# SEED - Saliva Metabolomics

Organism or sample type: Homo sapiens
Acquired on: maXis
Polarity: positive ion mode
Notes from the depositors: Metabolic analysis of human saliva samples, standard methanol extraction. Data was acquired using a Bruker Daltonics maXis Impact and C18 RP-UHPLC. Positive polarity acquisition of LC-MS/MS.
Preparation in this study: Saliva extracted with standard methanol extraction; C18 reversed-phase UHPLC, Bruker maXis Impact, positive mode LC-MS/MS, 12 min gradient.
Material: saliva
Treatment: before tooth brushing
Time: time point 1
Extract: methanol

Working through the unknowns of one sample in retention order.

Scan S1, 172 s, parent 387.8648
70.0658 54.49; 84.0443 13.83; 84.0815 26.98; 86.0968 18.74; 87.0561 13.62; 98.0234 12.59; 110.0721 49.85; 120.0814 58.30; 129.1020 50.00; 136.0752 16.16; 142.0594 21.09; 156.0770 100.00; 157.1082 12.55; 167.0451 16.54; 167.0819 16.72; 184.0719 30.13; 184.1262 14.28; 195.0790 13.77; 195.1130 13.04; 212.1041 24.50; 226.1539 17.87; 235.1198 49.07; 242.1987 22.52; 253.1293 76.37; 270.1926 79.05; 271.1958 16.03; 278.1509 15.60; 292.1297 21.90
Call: Small ions: 157.1082 C6H13N4O+, 156.0770 C6H10N3O2+, 120.0814 C8H10N+, 98.0234 C4H4NO2+, 87.0561 C3H7N2O+, 86.0968 C5H12N+, 84.0815 C5H10N+, 84.0443 C4H6NO+, 70.0658 C4H8N+. Possible markers: 120.0814 (phenylalanine immonium), 84.0815 (lysine or pipecolate immonium), 70.0658 (proline immonium). No formula scored well. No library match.

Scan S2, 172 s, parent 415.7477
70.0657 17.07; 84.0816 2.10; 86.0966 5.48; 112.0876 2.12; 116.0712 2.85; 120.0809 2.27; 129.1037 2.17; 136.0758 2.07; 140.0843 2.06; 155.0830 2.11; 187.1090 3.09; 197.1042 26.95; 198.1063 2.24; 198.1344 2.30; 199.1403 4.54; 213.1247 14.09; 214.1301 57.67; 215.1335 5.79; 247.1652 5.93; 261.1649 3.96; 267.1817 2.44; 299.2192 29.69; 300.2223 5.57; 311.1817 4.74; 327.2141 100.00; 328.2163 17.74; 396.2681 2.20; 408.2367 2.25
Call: Small ions: 86.0966 C5H12N+, 70.0657 C4H8N+. Possible markers: 70.0657 (proline immonium). No formula scored well. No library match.

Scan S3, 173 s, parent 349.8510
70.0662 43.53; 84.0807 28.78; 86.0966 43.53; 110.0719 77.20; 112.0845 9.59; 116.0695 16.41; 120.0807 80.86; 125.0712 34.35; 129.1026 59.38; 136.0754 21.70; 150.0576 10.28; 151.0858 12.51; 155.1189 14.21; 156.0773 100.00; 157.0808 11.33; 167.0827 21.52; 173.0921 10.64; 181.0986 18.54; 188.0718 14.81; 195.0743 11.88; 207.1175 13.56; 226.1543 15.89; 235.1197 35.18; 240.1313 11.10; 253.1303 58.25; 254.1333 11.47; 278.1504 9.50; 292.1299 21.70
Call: Small ions: 120.0807 C8H10N+, 86.0966 C5H12N+, 84.0807 C5H10N+, 70.0662 C4H8N+. Possible markers: 120.0807 (phenylalanine immonium), 86.0966 (leucine or isoleucine immonium), 84.0807 (lysine or pipecolate immonium). No formula scored well. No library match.

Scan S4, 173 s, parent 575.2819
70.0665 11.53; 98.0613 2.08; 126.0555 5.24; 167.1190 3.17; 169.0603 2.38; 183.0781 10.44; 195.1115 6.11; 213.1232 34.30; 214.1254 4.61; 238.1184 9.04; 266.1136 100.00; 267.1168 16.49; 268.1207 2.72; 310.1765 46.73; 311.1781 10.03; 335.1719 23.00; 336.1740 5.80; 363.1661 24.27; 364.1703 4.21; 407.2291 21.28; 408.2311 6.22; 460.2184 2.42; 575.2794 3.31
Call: C27H39N6O8+; most likely C27H38N6O8 as [M+H]+. No structure assigned. Confidence 0.86.
Candidates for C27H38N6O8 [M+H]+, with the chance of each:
- O=C1CCC(C(=O)NCC(=O)N2CCCC2C(=O)N2CCCC2C(=O)N2CCCC2C(=O)N2CCCC2C(=O)O)N1 (in silico), p=23%
- other, p=77%
Fragment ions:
- 126.0555 = C6H8NO2+
- 213.1232 = C10H17N2O3+
- 238.1184 = C11H16N3O3+
- 266.1136 = C12H16N3O4+
- 310.1765 = C15H24N3O4+
- 363.1661 = C17H23N4O5+
- 407.2291 = C20H31N4O5+ (C7H8N2O3 lost)
- 575.2794 = C27H39N6O8+ (precursor)

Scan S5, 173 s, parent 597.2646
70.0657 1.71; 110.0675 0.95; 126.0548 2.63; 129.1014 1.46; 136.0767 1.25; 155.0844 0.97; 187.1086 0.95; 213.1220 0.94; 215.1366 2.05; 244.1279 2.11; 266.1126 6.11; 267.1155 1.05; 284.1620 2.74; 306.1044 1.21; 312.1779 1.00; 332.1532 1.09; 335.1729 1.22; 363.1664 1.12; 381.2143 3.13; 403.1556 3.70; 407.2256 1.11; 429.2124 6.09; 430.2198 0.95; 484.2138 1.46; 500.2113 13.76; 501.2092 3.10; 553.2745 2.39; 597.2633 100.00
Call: C27H38N6NaO8+; most likely C27H38N6O8 as [M+Na]+. No structure assigned. Another ion of the same compound would help confirm this. Confidence 0.80.
Fragment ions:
- 70.0657 = C4H8N+
- 126.0548 = C6H8NO2+
- 136.0767 = C8H10NO+
- 187.1086 = C8H15N2O3+
- 213.1220 = C8H18N2NaO3+
- 215.1366 = C8H20N2NaO3+
- 244.1279 = C8H19N3NaO4+
- 266.1126 = C10H17N3NaO4+
- 500.2113 = C22H31N5NaO7+ (C5H7NO lost)
- 553.2745 = C26H38N6NaO6+ (CO2 lost)
- 597.2633 = C27H38N6NaO8+ (precursor)

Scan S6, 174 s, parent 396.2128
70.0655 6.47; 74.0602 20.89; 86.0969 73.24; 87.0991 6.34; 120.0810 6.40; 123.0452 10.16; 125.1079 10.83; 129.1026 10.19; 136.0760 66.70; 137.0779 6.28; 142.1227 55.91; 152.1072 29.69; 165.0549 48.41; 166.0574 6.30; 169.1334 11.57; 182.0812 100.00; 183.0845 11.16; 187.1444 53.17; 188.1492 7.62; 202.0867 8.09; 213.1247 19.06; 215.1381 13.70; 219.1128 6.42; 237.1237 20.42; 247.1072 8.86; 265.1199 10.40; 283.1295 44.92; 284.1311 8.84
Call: Tentatively Ile-Thr-Tyr, CCC(C)C(N)C(=O)NC(C(=O)NC(Cc1ccc(O)cc1)C(=O)O)C(C)O or a related isomer (C19H29N3O6, [M+H]+). Likely class: Polypeptides. Confidence 0.52.
Fragment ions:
- 70.0655 = C4H8N+
- 74.0602 = C3H8NO+
- 86.0969 = C5H12N+
- 120.0810 = C8H10N+
- 123.0452 = C7H7O2+
- 125.1079 = C7H13N2+
- 129.1026 = C6H13N2O+
- 136.0760 = C8H10NO+
- 142.1227 = C8H16NO+
- 152.1072 = C9H14NO+
- 165.0549 = C9H9O3+
- 169.1334 = C9H17N2O+
- 182.0812 = C9H12NO3+
- 187.1444 = C9H19N2O2+
- 202.0867 = C12H12NO2+ (C7H18N2O4 lost)
- 213.1247 = C10H17N2O3+ (C9H13NO3 lost)
- 219.1128 = C12H15N2O2+ (C7H15NO4 lost)
- 237.1237 = C12H17N2O3+ (C7H13NO3 lost)
- 247.1072 = C13H15N2O3+ (C6H15NO3 lost)
- 265.1199 = C13H17N2O4+ (C6H13NO2 lost)
- 283.1295 = C13H19N2O5+ (C6H11NO lost)

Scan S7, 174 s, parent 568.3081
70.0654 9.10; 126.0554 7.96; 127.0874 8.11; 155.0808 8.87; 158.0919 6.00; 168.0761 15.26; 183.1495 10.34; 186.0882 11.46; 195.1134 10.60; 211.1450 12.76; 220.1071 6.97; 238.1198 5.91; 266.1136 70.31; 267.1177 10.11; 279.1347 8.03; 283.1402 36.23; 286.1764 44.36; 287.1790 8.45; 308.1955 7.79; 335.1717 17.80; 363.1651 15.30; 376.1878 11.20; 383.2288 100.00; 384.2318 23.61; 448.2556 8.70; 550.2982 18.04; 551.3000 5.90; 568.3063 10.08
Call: Mass differences fit H2O to 550.2982. Small ions: 127.0874 C6H11N2O+, 126.0554 C6H8NO2+, 70.0654 C4H8N+. No formula scored well. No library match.

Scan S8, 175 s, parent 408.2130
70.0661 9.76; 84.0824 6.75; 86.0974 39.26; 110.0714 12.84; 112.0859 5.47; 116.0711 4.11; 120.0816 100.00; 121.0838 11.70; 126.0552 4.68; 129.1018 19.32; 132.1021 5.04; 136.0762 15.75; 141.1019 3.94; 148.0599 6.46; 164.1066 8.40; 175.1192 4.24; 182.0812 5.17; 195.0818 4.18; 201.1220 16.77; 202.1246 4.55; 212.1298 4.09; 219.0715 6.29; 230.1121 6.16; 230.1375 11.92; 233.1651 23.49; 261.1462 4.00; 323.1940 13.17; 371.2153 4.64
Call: C20H30N3O6+; most likely C20H29N3O6 as [M+H]+. No structure assigned. Confidence 0.80.
Candidates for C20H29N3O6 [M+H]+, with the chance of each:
- Phe-Leu-Glu, CC(C)CC(NC(=O)C(N)Cc1ccccc1)C(=O)NC(CCC(=O)O)C(=O)O, p=13%
- Leu-Phe-Glu, CC(C)CC(N)C(=O)NC(Cc1ccccc1)C(=O)NC(CCC(=O)O)C(=O)O, p=12%
- Phe-Glu-Ile, CCC(C)C(NC(=O)C(CCC(=O)O)NC(=O)C(N)Cc1ccccc1)C(=O)O, p=9%
- Phe-Ile-Glu, CCC(C)C(NC(=O)C(N)Cc1ccccc1)C(=O)NC(CCC(=O)O)C(=O)O, p=6%
- COC(=O)CC(NC(=O)C(Cc1ccccc1)NC(=O)C(N)CC(C)C)C(=O)O (in silico), p=3%
- other, p=57%
Fragment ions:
- 70.0661 = C4H8N+
- 86.0974 = C5H12N+
- 110.0714 = C5H8N3+
- 116.0711 = C5H10NO2+
- 120.0816 = C8H10N+
- 126.0552 = C6H8NO2+
- 129.1018 = C6H13N2O+
- 132.1021 = C6H14NO2+
- 136.0762 = C8H10NO+
- 164.1066 = C10H14NO+
- 182.0812 = C9H12NO3+
- 195.0818 = C14H11O+
- 212.1298 = C11H18NO3+ (C9H12N2O3 lost)
- 233.1651 = C14H21N2O+ (C6H9NO5 lost)
- 261.1462 = C11H21N2O5+ (C9H9NO lost)

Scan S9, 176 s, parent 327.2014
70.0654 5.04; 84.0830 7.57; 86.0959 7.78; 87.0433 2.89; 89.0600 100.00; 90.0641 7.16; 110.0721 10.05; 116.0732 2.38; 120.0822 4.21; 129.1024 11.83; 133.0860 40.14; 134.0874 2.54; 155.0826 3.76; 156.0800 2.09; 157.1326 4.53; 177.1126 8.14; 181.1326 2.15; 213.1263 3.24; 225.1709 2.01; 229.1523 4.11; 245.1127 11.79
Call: Small ions: 89.0600 C4H9O2+, 86.0959 C5H12N+, 70.0654 C4H8N+. Possible markers: 89.0600 (polyethylene glycol unit). Ranked ion formulas (unconfirmed): C14H31O8+ (score 0.25, explains 39%). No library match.

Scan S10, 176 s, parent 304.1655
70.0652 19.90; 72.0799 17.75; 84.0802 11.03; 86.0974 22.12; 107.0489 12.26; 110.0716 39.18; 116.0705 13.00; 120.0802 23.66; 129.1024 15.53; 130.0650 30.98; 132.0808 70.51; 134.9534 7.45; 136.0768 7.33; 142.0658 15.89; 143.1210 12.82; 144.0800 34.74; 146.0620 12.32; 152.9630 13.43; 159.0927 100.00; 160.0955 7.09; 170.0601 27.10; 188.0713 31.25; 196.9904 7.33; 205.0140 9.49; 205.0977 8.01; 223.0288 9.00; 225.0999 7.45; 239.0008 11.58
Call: Likely tryptophylvaline, CC(C)C(NC(=O)C(N)Cc1c[nH]c2ccccc12)C(=O)O or a close isomer (C16H21N3O3, [M+H]+). Likely class: Carboxylic acids and derivatives. Confidence 0.70.
Candidates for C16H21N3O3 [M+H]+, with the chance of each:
- tryptophylvaline, CC(C)C(NC(=O)C(N)Cc1c[nH]c2ccccc12)C(=O)O, p=70%
- other, p=30%
Fragment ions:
- 70.0652 = C4H8N+
- 84.0802 = C5H10N+
- 86.0974 = C5H12N+
- 107.0489 = C7H7O+ (C9H15N3O2 lost)
- 110.0716 = C5H8N3+ (C11H14O3 lost)
- 116.0705 = C5H10NO2+ (C11H12N2O lost)
- 120.0802 = C8H10N+ (C8H12N2O3 lost)
- 129.1024 = C6H13N2O+ (C10H9NO2 lost)
- 130.0650 = C9H8N+ (C7H14N2O3 lost)
- 132.0808 = C9H10N+ (C7H12N2O3 lost)
- 136.0768 = C8H10NO+ (C8H12N2O2 lost)
- 142.0658 = C10H8N+ (C6H14N2O3 lost)
- 159.0927 = C10H11N2+ (C6H11NO3 lost)
- 170.0601 = C11H8NO+ (C5H14N2O2 lost)
- 188.0713 = C11H10NO2+ (C5H12N2O lost)
- 205.0977 = C11H13N2O2+ (C5H9NO lost)

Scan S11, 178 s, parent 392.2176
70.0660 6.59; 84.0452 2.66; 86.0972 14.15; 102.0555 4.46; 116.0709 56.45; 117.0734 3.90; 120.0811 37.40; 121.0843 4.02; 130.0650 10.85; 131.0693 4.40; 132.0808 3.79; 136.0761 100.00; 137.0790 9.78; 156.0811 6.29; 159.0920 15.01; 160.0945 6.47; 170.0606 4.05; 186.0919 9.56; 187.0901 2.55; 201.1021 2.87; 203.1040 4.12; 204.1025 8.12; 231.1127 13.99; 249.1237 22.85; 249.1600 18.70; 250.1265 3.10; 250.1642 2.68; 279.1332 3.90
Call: Tentatively Tyr-Ile-Pro, CCC(C)C(NC(=O)C(N)Cc1ccc(O)cc1)C(=O)N1CCCC1C(=O)O or a related isomer (C20H29N3O5, [M+H]+). Likely class: Carboxylic acids and derivatives. Confidence 0.52.
Candidates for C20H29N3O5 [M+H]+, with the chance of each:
- Tyr-Ile-Pro, CCC(C)C(NC(=O)C(N)Cc1ccc(O)cc1)C(=O)N1CCCC1C(=O)O, p=15%
- Leu-Tyr-Pro, CC(C)CC(N)C(=O)NC(Cc1ccc(O)cc1)C(=O)N1CCCC1C(=O)O, p=12%
- Tyr-Leu-Pro, CC(C)CC(NC(=O)C(N)Cc1ccc(O)cc1)C(=O)N1CCCC1C(=O)O, p=8%
- Ile-Tyr-Pro, CCC(C)C(N)C(=O)NC(Cc1ccc(O)cc1)C(=O)N1CCCC1C(=O)O, p=4%
- other, p=61%
Fragment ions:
- 70.0660 = C4H8N+
- 86.0972 = C5H12N+
- 102.0555 = C4H8NO2+
- 116.0709 = C5H10NO2+
- 120.0811 = C8H10N+
- 130.0650 = C9H8N+
- 136.0761 = C8H10NO+
- 156.0811 = C11H10N+
- 159.0920 = C10H11N2+
- 170.0606 = C11H8NO+
- 186.0919 = C12H12NO+
- 203.1040 = C8H15N2O4+ (C12H15NO lost)
- 204.1025 = C12H14NO2+ (C8H16N2O3 lost)
- 231.1127 = C13H15N2O2+ (C7H15NO3 lost)
- 249.1237 = C13H17N2O3+ (C7H13NO2 lost)
- 249.1600 = C14H21N2O2+ (C6H9NO3 lost)

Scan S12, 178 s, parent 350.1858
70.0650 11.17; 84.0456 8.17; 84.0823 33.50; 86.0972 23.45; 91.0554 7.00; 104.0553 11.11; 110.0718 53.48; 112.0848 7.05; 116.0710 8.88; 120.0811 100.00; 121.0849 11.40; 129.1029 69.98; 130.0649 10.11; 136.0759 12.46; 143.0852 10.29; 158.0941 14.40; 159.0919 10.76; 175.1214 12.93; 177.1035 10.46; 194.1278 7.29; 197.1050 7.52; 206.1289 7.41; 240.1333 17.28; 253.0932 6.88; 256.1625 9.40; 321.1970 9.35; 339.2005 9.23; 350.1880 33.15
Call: Small ions: 159.0919 C10H11N2+, 143.0852 C11H11+, 130.0649 C9H8N+, 129.1029 C6H13N2O+, 120.0811 C8H10N+, 116.0710 C5H10NO2+, 91.0554 C7H7+, 86.0972 C5H12N+, 70.0650 C4H8N+. Possible markers: 120.0811 (phenylalanine immonium), 86.0972 (leucine or isoleucine immonium). No formula scored well. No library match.

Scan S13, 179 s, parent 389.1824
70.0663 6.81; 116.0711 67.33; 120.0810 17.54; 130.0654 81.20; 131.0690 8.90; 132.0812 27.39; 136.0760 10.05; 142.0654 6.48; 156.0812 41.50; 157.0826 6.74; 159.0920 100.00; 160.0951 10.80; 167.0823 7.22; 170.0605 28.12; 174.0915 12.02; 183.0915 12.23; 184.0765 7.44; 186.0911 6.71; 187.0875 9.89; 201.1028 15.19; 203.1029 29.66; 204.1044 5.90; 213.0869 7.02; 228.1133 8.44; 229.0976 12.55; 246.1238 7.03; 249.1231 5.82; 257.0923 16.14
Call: Likely NC(Cc1c[nH]c2ccccc12)C(=O)NC(CO)C(=O)N1CCCC1C(=O)O or a close isomer (C19H24N4O5, [M+H]+). Likely class: Carboxylic acids and derivatives. Confidence 0.78.
Candidates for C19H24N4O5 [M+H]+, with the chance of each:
- NC(Cc1c[nH]c2ccccc12)C(=O)NC(CO)C(=O)N1CCCC1C(=O)O, p=78%
- other, p=22%
Fragment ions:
- 70.0663 = C4H8N+
- 116.0711 = C5H10NO2+
- 120.0810 = C8H10N+
- 130.0654 = C9H8N+
- 132.0812 = C9H10N+
- 136.0760 = C8H10NO+
- 142.0654 = C10H8N+
- 156.0812 = C11H10N+
- 159.0920 = C10H11N2+
- 167.0823 = C8H11N2O2+
- 170.0605 = C11H8NO+
- 174.0915 = C11H12NO+
- 183.0915 = C12H11N2+
- 184.0765 = C12H10NO+
- 186.0911 = C12H12NO+
- 187.0875 = C11H11N2O+
- 201.1028 = C12H13N2O+ (C7H12N2O4 lost)
- 203.1029 = C8H15N2O4+ (C11H10N2O lost)
- 213.0869 = C9H13N2O4+ (C10H12N2O lost)
- 228.1133 = C13H14N3O+ (C6H11NO4 lost)
- 229.0976 = C13H13N2O2+ (C6H12N2O3 lost)
- 246.1238 = C13H16N3O2+ (C6H9NO3 lost)
- 249.1231 = C13H17N2O3+ (C6H8N2O2 lost)
- 257.0923 = C14H13N2O3+ (C5H12N2O2 lost)

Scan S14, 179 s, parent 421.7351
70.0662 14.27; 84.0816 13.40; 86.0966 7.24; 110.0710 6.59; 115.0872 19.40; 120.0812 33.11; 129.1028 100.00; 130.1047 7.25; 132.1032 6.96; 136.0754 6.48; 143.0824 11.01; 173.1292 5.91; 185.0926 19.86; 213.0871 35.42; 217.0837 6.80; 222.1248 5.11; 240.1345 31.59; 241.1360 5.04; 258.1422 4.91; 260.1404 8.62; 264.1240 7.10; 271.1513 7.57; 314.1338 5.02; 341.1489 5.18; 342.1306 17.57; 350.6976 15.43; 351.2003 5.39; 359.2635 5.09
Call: Small ions: 132.1032 C6H14NO2+, 129.1028 C6H13N2O+, 120.0812 C8H10N+, 115.0872 C5H11N2O+, 110.0710 C5H8N3+, 86.0966 C5H12N+, 84.0816 C5H10N+, 70.0662 C4H8N+. Possible markers: 120.0812 (phenylalanine immonium). No formula scored well. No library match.

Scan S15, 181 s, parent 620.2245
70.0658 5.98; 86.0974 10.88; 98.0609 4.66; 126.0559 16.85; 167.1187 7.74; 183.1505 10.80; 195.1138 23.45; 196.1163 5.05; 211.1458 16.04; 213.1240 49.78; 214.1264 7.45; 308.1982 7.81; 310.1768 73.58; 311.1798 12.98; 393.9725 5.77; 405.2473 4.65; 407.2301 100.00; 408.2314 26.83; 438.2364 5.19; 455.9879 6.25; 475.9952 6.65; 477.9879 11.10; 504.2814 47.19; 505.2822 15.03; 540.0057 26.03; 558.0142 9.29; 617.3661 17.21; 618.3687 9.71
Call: Small ions: 167.1187 C9H15N2O+, 126.0559 C6H8NO2+, 86.0974 C5H12N+, 70.0658 C4H8N+. No formula scored well. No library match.
